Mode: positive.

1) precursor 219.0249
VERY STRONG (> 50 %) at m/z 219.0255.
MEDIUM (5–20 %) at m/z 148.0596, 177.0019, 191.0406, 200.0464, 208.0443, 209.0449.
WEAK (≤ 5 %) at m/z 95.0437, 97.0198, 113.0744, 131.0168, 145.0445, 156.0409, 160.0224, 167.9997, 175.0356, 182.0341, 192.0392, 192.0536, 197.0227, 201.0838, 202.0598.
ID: Precursor loses CO2 to 175.0356. RT 14 s.

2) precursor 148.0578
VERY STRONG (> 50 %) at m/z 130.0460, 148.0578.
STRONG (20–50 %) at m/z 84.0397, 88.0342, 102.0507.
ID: Precursor loses H2O to 130.0460. Tentative composition C3H11NNaO4+. This ion alone may not settle the call. RT 14 s.

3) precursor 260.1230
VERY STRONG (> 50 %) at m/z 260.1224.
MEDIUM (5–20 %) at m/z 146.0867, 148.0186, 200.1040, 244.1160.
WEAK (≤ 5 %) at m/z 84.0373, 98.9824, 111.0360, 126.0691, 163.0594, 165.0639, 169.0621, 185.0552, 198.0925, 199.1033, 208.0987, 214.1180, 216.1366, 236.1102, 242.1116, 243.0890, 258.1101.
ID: Precursor loses H2O to 242.1116, CH2O2 to 214.1180. RT 16 s.

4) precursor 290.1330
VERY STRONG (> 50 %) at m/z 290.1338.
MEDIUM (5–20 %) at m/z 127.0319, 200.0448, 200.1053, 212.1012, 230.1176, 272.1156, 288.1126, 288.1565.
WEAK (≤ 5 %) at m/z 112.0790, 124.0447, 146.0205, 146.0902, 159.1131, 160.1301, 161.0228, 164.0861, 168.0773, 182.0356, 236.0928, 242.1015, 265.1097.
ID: By mass alone: 146.0902 C5H12N3O2+. RT 16 s.

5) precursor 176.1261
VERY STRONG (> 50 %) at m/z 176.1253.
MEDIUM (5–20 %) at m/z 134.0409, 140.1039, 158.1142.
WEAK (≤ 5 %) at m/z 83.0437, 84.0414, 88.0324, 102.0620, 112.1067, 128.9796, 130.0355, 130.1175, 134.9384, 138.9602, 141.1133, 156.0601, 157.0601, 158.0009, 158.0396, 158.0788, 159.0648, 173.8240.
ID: Precursor loses H2O to 158.1142, 2 H2O to 140.1039. Tentative composition C8H18NO3+. A better scan would help confirm this. RT 20 s.

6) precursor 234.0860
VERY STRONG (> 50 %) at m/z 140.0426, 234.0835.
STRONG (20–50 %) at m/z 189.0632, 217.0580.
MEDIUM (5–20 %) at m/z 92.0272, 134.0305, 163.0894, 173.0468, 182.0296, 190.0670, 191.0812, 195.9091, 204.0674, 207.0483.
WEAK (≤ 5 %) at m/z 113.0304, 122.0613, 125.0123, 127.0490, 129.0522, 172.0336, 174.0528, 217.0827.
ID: Precursor loses NH3 to 217.0580, CH3NO to 189.0632. RT 28 s.

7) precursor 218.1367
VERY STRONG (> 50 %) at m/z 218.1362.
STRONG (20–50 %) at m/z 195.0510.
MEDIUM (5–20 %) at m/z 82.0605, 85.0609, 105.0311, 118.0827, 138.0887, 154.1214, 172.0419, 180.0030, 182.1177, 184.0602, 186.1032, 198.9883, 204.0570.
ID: Precursor loses CH2O2 + H2O to 154.1214. Ion formula C10H20NO4+; adduct and structure open. A better scan would help confirm this. RT 29 s.

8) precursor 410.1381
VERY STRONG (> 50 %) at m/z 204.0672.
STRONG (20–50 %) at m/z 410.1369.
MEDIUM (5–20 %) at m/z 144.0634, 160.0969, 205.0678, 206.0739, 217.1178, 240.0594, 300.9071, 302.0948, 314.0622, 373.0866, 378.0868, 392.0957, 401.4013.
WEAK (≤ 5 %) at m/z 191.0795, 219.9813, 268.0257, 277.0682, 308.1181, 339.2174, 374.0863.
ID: Formula candidates: C18H24N3O6S+ (75% of fragment height). RT 32 s.

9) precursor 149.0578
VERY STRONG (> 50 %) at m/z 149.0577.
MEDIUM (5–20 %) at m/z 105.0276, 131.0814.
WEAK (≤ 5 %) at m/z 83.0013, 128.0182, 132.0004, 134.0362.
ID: Tentative composition C7H10NaO2+. A better scan would help confirm this. RT 81 s.

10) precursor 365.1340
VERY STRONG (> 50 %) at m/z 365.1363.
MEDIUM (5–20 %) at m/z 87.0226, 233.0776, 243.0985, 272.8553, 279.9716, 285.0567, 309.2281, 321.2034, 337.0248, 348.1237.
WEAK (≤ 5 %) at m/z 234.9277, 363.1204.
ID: Tentative composition C20H22NaO5+. This ion alone may not settle the call. RT 85 s.

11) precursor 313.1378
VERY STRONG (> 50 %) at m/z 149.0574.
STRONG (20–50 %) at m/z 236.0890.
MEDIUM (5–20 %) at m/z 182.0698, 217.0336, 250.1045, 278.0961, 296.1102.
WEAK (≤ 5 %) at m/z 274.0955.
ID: Tentative composition C14H21N2O6+. A better scan would help confirm this. RT 122 s.

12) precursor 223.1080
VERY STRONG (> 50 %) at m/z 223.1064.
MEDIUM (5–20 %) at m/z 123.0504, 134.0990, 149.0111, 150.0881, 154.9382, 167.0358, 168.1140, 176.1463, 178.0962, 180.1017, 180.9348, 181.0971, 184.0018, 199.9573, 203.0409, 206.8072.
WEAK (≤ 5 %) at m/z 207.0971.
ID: Precursor loses C2H2O to 181.0971, HNCO to 180.1017. Tentative composition C11H15N2O3+. This ion alone may not settle the call. RT 130 s.

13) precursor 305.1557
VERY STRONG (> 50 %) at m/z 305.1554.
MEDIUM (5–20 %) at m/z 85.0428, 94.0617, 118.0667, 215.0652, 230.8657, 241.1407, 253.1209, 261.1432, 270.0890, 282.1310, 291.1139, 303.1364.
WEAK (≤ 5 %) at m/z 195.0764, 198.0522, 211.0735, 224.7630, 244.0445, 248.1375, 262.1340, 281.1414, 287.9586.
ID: Precursor loses CH2O2 + H2O to 241.1407. Tentative composition C12H26NaO7+. This ion alone may not settle the call. RT 132 s.

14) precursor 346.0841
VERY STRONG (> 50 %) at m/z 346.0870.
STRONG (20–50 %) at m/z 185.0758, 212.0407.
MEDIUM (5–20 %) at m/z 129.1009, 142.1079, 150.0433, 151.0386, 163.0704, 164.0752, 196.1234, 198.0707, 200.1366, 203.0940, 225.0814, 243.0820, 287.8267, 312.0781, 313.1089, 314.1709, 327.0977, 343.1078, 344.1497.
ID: Ion formula C16H16N3O4S+; adduct and structure open. A better scan would help confirm this. RT 133 s.

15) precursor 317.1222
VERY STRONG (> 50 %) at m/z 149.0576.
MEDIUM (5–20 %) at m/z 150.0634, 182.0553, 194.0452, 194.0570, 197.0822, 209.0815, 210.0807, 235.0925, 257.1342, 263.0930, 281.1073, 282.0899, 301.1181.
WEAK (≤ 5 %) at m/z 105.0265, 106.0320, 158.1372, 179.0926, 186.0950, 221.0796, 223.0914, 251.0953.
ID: C14H21O8+; most likely C14H20O8 as [M+H]+. No structure assigned. A better scan would help confirm this. RT 137 s.

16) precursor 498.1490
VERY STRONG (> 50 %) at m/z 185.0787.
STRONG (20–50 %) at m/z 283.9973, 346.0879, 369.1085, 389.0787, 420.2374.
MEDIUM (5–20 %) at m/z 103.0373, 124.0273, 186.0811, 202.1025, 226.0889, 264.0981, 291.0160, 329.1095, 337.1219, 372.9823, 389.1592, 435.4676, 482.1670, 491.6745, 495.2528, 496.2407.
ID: Precursor loses C5H7NO3 to 369.1085. By mass alone: 103.0373 C4H7O3+. RT 138 s.

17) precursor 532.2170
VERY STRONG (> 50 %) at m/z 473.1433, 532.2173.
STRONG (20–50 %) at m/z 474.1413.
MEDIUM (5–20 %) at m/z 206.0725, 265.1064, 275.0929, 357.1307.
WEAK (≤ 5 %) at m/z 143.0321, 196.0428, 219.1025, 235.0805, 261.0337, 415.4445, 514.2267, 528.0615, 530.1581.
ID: Precursor loses C3H9N to 473.1433. Formula candidates: C27H34NO10+ (74% of fragment height). RT 146 s.

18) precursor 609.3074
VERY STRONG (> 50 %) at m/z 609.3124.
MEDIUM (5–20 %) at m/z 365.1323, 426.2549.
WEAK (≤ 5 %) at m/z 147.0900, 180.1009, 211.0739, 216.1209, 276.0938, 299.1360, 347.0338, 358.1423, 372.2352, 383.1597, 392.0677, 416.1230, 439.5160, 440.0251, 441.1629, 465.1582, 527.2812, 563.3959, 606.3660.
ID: Tentative composition C26H50NaO14+. This ion alone may not settle the call. RT 156 s.

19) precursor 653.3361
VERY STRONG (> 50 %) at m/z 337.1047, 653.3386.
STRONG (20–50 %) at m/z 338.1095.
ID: Tentative composition C28H54NaO15+. This ion alone may not settle the call. RT 158 s.

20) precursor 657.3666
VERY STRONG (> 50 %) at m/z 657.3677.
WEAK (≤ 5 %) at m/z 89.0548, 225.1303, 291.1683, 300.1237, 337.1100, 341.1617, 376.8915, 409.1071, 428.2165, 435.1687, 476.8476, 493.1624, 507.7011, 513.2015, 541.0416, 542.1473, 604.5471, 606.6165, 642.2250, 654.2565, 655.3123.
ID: Tentative composition C28H58NaO15+. This ion alone may not settle the call. RT 161 s.

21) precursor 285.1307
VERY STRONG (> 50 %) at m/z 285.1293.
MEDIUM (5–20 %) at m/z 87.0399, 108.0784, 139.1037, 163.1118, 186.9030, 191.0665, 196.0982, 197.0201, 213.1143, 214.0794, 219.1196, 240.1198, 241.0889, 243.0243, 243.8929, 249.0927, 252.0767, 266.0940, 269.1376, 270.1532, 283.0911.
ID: Ion formula C12H22NaO6+; adduct and structure open. This ion alone may not settle the call. RT 163 s.

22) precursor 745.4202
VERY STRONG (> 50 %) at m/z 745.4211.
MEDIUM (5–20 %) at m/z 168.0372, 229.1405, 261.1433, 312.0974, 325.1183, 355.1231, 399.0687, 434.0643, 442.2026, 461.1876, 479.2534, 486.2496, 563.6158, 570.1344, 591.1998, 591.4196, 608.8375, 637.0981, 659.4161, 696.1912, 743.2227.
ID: Precursor loses C3H2O3 to 659.4161. Ion formula C32H66NaO17+; adduct and structure open. This ion alone may not settle the call. RT 166 s.

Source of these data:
Source: Homo sapiens
Instrument: maXis
Study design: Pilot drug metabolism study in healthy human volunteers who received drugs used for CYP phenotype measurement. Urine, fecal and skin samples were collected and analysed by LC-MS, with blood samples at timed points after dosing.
Material: feces
Clinical group: healthy
Dataset: DrugMetabolism
Accession: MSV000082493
